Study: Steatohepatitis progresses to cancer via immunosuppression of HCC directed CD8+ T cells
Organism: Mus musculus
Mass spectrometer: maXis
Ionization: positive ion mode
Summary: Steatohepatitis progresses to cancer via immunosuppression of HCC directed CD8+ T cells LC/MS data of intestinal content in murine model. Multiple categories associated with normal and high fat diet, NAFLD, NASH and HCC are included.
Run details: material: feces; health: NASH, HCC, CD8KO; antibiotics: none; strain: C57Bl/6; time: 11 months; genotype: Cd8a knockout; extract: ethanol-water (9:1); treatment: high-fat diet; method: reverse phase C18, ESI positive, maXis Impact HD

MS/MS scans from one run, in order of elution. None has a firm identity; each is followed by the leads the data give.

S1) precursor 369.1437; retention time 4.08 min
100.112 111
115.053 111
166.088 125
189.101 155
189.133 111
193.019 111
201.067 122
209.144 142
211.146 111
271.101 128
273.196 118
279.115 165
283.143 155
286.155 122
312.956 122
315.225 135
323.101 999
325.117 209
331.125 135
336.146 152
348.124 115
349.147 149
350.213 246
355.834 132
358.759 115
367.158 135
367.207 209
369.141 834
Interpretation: Mass differences fit C2H6O to 323.101, C3H2O3 to 283.143. Fragments with one fitting formula: 100.112 C6H14N+. No formula scored well. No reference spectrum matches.

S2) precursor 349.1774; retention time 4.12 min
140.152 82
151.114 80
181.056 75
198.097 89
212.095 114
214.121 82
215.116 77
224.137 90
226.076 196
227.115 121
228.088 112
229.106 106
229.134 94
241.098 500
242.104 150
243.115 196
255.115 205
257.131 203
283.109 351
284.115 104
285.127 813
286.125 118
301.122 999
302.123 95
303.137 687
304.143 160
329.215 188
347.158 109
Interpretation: Ion formula probably C18H25N2O5+. Much of the strong signal is not assigned to this ion.

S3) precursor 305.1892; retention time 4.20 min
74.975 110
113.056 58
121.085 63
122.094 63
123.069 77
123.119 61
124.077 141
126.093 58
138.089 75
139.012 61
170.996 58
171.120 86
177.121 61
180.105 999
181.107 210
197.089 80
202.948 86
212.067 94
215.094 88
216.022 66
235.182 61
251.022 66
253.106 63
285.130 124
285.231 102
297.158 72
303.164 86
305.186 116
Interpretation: Ion formula probably C17H25N2O3+. This scan alone may not settle the call. Much of the strong signal is not assigned to this ion.
